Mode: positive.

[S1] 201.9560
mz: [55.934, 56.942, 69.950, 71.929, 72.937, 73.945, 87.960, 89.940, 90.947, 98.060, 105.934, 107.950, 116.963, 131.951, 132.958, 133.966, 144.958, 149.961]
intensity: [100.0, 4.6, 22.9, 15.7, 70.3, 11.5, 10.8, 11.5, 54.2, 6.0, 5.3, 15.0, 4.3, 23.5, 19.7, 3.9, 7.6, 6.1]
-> Likely inorganic or metal-containing ion. Confidence 0.80. tR 1.0 min.

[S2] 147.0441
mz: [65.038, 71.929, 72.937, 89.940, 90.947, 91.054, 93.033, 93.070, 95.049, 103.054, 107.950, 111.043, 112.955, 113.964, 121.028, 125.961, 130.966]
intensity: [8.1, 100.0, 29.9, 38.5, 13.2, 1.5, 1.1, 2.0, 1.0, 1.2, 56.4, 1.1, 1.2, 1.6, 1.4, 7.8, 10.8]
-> Best ion formula, uncertain: C9H7O2+. Much of the strong signal is not assigned to this ion. tR 1.1 min.

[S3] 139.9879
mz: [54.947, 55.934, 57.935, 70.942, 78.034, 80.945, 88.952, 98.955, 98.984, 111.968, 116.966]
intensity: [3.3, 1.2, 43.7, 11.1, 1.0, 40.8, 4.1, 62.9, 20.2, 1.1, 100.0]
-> Likely inorganic or metal-containing ion. A better scan would help confirm this. Confidence 0.78. tR 1.1 min.

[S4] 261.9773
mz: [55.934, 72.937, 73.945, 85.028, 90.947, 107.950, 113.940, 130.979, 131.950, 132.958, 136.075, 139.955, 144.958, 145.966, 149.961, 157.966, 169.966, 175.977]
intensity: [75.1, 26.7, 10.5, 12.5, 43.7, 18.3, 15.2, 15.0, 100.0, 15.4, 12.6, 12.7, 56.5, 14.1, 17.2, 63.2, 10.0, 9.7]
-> Likely inorganic or metal-containing ion. Confidence 0.80. tR 1.0 min.

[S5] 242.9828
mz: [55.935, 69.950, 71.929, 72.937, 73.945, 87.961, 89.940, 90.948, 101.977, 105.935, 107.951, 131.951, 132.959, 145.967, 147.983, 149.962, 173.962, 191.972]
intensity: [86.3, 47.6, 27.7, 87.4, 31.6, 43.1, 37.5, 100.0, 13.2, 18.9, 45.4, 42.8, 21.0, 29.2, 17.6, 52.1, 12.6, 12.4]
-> Likely inorganic or metal-containing ion. Confidence 0.80. tR 1.0 min.

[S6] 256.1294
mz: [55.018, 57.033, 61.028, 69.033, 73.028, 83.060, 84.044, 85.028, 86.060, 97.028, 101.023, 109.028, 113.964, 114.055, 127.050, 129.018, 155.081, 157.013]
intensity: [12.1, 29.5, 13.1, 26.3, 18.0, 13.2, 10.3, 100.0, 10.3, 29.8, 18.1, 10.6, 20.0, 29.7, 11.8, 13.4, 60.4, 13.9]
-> Best ion formula, uncertain: C11H18N3O4+. Confidence 0.53. tR 1.0 min.
Fragment ions: m/z 155.081 C7H11N2O2+; m/z 129.018 C5H5O4+; m/z 127.050 C5H7N2O2+; m/z 114.055 C5H8NO2+; m/z 109.028 C6H5O2+; m/z 101.023 C4H5O3+; m/z 97.028 C5H5O2+; m/z 86.060 C4H8NO+; m/z 85.028 C4H5O2+; m/z 84.044 C4H6NO+; m/z 83.060 C4H7N2+; m/z 73.028 C3H5O2+; m/z 69.033 C4H5O+; m/z 61.028 C2H5O2+; m/z 57.033 C3H5O+; m/z 55.018 C3H3O+

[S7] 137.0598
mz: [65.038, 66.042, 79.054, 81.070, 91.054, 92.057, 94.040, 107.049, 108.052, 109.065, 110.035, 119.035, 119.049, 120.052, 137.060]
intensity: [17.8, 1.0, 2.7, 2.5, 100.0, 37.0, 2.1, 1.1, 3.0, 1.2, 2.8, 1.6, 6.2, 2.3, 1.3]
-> C8H9O2+; most likely C8H8O2 as [M+H]+. No structure assigned. Confidence 0.81. tR 1.0 min.
Fragment ions: m/z 137.060 C8H9O2+ precursor; m/z 119.049 C8H7O+ loss of H2O; m/z 91.054 C7H7+ loss of CH2O2; m/z 65.038 C5H5+ loss of C3H4O2
Candidates for C8H8O2 [M+H]+, with the chance of each: 3,4-Dihydroxystyrene, C=Cc1ccc(O)c(O)c1, p=0.13; 2-hydroxy-3-methylcyclohepta-2,4,6-trien-1-one, Cc1ccccc(=O)c1O, p=0.04; 2'-Hydroxyacetophenone, CC(=O)c1ccccc1O, p=0.03; Phenylacetic acid, O=C(O)Cc1ccccc1, p=0.03; not listed, p=0.77

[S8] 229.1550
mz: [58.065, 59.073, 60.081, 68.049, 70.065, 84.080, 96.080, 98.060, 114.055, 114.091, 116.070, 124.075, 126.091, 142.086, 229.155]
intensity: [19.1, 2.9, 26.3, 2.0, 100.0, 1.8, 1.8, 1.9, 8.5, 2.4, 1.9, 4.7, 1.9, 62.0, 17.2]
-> [M]+ of C11H21N2O3; best candidate, uncertain: Tmap, CC(C(=O)N1CCCC1C(=O)[O-])[N+](C)(C)C. Class: Carboxylic acids and derivatives. Confidence 0.70. tR 1.0 min.
Fragment ions: m/z 229.155 C11H21N2O3+ precursor; m/z 142.086 C7H12NO2+ loss of C4H9NO; m/z 124.075 C7H10NO+; m/z 114.055 C5H8NO2+; m/z 70.065 C4H8N+; m/z 60.081 C3H10N+; m/z 58.065 C3H8N+
Candidates for C11H20N2O3 [M]+, with the chance of each: Tmap, CC(C(=O)N1CCCC1C(=O)[O-])[N+](C)(C)C, p=0.70; not listed, p=0.30

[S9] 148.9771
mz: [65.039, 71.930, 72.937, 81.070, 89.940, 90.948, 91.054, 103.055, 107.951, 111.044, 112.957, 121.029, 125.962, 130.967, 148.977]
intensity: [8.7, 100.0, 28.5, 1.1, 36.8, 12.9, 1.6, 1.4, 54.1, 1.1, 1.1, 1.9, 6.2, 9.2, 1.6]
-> Likely inorganic or metal-containing ion. Confidence 0.80. tR 1.1 min.

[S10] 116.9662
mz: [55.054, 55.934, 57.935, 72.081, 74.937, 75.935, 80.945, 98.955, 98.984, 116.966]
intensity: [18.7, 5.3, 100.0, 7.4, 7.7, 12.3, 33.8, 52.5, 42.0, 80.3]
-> Likely inorganic or metal-containing ion. Confidence 0.80. tR 1.1 min.

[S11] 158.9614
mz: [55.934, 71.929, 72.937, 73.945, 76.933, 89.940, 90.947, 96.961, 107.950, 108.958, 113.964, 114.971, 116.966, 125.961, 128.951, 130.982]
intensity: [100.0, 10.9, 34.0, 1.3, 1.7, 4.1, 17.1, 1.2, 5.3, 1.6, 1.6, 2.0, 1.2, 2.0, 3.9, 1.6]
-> Likely inorganic or metal-containing ion. Confidence 0.80. tR 1.1 min.

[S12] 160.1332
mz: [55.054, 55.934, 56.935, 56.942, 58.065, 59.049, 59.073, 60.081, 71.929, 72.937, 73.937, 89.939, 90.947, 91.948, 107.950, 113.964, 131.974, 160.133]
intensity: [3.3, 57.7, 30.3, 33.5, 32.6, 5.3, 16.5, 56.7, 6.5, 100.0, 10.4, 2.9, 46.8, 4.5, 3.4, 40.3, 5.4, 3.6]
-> Best ion formula, uncertain: C8H18NO2+. Much of the strong signal is not assigned to this ion. tR 1.0 min.

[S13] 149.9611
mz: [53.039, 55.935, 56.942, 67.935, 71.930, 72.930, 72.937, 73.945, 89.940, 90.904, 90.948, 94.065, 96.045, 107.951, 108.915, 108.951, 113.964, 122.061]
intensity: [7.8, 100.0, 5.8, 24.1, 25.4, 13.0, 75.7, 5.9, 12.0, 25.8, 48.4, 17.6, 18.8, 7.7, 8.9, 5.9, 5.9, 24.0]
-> Likely inorganic or metal-containing ion. Confidence 0.80. tR 1.1 min.

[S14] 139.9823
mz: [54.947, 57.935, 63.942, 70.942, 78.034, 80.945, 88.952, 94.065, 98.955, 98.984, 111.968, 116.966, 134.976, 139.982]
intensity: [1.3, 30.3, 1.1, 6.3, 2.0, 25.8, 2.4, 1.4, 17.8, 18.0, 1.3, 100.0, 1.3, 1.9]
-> Likely inorganic or metal-containing ion. Confidence 0.80. tR 1.0 min.

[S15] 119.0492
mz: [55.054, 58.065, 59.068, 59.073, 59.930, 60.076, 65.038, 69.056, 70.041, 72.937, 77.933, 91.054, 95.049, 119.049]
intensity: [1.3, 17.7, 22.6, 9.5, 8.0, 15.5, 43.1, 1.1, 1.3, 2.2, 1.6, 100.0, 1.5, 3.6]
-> Composition C8H7O+; not identified further. Confidence 0.99. tR 1.0 min.
Fragment ions: m/z 119.049 C8H7O+ precursor; m/z 91.054 C7H7+ loss of CO; m/z 65.038 C5H5+ loss of C3H2O
Candidates, with the chance of each: Phenylacetic acid, O=C(O)Cc1ccccc1 as [M+H-H2O]+, p=0.30; Benzofuran, c1ccc2occc2c1 as [M+H]+, p=0.14; not listed, p=0.56

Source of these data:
Organism: Piper
MS platform: Orbitrap ID-X
Preparation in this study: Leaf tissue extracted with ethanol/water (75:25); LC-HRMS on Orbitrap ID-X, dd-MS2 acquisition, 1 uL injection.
Material: leaf
Method: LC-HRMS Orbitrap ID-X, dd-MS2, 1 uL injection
Extract: ethanol/water 75:25
Project: Piper Plants LC-HRMS Screening
